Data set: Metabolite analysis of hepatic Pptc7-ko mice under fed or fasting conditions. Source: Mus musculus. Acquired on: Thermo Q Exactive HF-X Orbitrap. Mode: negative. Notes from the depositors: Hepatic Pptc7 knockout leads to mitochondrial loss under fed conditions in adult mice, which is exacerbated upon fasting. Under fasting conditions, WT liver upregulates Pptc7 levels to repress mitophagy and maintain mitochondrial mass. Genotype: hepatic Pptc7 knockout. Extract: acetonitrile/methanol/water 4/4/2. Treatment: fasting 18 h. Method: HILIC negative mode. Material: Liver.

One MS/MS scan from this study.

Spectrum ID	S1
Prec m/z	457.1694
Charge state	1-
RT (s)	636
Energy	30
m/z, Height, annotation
57.9746, 4, CNS-
84.0673, 3, 
98.0059, 18, C4H4NS-
125.0170, 100, C5H5N2S-
126.0156, 5, 
126.0206, 22, 
128.0344, 15, C5H6NO3-
141.0126, 4, 
141.1215, 4, 
162.1588, 3, 
169.0070, 21, C6H5N2O2S-
170.0104, 4, 
187.0178, 8, 
207.7742, 4, 
228.0724, 6, 
236.8124, 4, 
270.1094, 9, C12H20N3S2- (C6H9N3O4 lost)
288.1203, 14, 
311.1057, 4, 
329.1369, 39, C12H21N6O3S- (C6H8OS lost)
371.1830, 7, 
377.6956, 4, 
414.1901, 7, 
Assignment: Tentatively Ergothioneine, C[N+](C)(C)C(Cc1cnc([S-])[nH]1)C(=O)O (C9H15N3O2S, [2M-H]-). This ion alone may not settle the call.
